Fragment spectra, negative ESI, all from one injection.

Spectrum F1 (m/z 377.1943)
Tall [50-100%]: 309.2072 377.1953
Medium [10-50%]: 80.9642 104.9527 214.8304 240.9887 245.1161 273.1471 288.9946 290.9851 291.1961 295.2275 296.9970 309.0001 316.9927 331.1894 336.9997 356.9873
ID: Formula: undetermined. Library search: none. The spectrum may be mixed. Eluted at 410 s. CE 40.

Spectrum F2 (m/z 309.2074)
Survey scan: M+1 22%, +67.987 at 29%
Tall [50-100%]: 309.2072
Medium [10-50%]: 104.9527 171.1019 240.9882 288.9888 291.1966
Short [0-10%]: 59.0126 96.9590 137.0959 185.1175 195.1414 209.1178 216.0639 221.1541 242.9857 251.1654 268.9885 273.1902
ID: Formula: undetermined. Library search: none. Eluted at 412 s. CE 40.

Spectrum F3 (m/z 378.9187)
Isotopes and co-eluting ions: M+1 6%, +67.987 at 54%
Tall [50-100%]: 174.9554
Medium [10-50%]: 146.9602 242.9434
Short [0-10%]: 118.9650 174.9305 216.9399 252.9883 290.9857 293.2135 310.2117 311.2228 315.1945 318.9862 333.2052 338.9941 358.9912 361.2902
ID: Likely inorganic or metal-containing ion. Estimated probability 0.80. Eluted at 409 s. CE 40.

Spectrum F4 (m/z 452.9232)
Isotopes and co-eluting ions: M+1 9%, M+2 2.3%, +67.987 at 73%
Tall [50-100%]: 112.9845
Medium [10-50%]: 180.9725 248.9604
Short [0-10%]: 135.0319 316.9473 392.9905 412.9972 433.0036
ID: Likely inorganic or metal-containing ion. Estimated probability 0.80. Eluted at 409 s. CE 40.

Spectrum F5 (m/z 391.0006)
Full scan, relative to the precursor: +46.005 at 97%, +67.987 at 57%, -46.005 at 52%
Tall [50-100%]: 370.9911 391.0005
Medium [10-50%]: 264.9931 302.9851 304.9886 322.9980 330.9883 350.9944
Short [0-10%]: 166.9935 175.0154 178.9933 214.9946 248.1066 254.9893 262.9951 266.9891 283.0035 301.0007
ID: Likely metal adduct ion. Estimated probability 0.57. Eluted at 410 s. CE 40.

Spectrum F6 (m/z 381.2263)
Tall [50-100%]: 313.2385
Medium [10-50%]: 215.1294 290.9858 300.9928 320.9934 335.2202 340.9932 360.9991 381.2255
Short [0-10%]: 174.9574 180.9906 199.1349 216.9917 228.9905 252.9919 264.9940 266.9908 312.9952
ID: The ion is C19H34NaO6-. Another ion of the same compound would help confirm this. The spectrum may be mixed. Eluted at 411 s. CE 40.

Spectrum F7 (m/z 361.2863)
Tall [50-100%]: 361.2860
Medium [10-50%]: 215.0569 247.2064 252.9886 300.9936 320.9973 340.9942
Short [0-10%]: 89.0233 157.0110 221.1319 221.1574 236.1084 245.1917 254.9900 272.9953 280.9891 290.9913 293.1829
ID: Formula: undetermined. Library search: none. The spectrum may be mixed. Eluted at 408 s. CE 40.

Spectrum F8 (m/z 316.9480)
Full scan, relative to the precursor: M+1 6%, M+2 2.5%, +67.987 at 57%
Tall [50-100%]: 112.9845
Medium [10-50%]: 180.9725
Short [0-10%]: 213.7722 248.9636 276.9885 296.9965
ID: Likely inorganic or metal-containing ion. Estimated probability 0.80. Eluted at 408 s. CE 40.

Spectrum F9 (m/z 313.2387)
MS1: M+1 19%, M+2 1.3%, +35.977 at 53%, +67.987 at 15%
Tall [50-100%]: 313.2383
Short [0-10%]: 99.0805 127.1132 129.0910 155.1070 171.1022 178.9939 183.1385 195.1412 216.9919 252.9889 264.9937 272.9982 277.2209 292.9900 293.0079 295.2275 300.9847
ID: The ion is C18H33O4-. Eluted at 411 s. CE 40.

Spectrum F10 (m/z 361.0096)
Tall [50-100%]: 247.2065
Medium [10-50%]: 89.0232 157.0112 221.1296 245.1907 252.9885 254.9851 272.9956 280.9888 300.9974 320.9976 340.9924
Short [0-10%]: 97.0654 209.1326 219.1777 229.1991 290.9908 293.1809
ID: Formula: undetermined. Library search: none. The spectrum may be mixed. Eluted at 411 s. CE 40.

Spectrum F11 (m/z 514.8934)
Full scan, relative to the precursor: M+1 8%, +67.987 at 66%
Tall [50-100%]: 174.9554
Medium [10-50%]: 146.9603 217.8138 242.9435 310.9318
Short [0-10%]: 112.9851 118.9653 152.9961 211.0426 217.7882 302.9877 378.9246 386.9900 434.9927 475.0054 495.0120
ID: Likely inorganic or metal-containing ion. A better scan would help confirm this. Estimated probability 0.78. Eluted at 412 s. CE 40.

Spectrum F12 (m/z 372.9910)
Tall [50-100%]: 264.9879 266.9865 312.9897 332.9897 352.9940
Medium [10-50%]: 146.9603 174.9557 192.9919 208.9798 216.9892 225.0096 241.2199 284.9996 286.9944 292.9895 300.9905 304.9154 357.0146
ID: Formula: undetermined. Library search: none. The spectrum may be mixed. Eluted at 407 s. CE 40.

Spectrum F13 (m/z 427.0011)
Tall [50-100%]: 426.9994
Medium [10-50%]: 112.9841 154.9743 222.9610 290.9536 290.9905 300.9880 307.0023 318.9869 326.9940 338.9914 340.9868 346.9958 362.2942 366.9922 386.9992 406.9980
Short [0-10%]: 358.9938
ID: Likely metal adduct ion. Estimated probability 0.52. The spectrum may be mixed. Eluted at 410 s. CE 40.

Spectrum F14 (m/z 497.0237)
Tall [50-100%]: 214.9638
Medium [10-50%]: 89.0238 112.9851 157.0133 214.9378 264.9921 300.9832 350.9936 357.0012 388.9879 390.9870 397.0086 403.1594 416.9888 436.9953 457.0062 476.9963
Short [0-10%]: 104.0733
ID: Formula: undetermined. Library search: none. The spectrum may be mixed. Eluted at 411 s. CE 40.

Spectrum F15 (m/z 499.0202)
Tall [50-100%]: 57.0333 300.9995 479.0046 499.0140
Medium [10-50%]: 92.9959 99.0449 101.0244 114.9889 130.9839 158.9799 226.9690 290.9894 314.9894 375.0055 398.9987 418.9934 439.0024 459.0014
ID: Formula: undetermined. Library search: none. The spectrum may be mixed. Eluted at 410 s. CE 40.

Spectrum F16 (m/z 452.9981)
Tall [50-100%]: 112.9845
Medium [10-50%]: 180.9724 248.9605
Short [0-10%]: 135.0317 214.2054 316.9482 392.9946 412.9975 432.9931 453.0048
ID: Likely inorganic or metal-containing ion. Estimated probability 0.80. The spectrum may be mixed. Eluted at 409 s. CE 40.

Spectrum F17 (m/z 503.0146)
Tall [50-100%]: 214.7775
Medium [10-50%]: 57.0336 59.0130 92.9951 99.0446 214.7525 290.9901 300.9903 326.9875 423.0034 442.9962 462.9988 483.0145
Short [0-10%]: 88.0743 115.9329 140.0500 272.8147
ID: Formula: undetermined. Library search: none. The spectrum may be mixed. Eluted at 412 s. CE 40.

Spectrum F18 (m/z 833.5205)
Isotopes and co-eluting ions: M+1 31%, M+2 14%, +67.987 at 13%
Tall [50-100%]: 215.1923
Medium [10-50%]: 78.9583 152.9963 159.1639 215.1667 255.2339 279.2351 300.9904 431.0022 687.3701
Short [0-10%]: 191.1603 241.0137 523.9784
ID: The ion is C43H78O13P-. A better scan would help confirm this. Eluted at 410 s. CE 40.

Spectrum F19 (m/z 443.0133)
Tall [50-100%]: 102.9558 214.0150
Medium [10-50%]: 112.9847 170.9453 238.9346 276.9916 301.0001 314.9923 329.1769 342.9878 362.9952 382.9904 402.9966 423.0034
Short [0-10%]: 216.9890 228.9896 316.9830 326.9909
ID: Likely inorganic or metal-containing ion. A better scan would help confirm this. Estimated probability 0.78. The spectrum may be mixed. Eluted at 408 s. CE 40.

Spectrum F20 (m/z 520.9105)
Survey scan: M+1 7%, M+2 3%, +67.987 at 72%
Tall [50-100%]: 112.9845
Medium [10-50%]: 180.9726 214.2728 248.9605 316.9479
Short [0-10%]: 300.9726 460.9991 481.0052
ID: Likely inorganic or metal-containing ion. Estimated probability 0.80. Eluted at 408 s. CE 40.

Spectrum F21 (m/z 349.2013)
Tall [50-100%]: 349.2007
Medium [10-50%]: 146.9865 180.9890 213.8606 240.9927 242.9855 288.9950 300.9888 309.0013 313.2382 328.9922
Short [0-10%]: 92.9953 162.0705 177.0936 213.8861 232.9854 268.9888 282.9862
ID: Ion formula probably C20H29O5-. Much of the strong signal is not assigned to this ion. The spectrum may be mixed. Eluted at 410 s. CE 40.

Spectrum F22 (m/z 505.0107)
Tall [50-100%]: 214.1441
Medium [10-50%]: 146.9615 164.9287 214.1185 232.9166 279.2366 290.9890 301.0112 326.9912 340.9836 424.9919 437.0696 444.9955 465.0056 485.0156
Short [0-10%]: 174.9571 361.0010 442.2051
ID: Likely inorganic or metal-containing ion. A better scan would help confirm this. Estimated probability 0.78. The spectrum may be mixed. Eluted at 412 s. CE 40.

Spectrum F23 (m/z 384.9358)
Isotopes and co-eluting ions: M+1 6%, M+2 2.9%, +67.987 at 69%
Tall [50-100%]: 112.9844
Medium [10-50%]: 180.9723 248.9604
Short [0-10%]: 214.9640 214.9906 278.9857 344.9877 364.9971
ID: Probably not a sample metabolite as such: salt cluster ion, C6O6F9Na2-. Estimated probability 0.96. Eluted at 409 s. CE 40.

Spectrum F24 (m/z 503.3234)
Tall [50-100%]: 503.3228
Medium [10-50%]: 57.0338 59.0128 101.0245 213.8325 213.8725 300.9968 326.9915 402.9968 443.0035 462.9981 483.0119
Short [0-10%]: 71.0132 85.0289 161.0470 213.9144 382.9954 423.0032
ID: Formula: undetermined. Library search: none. The spectrum may be mixed. Eluted at 410 s. CE 40.

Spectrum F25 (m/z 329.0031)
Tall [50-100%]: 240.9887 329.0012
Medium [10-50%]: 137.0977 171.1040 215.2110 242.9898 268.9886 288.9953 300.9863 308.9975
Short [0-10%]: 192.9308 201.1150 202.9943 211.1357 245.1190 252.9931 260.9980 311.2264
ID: Formula: undetermined. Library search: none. The spectrum may be mixed. Eluted at 411 s. CE 40.

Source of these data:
Source: Triticum aestivum
Acquired on: Thermo Q Exactive HF-X Orbitrap
Method: negative polarity, C18
Extract: 80% methanol
Strain: Zhoumai 22
Material: grain
Run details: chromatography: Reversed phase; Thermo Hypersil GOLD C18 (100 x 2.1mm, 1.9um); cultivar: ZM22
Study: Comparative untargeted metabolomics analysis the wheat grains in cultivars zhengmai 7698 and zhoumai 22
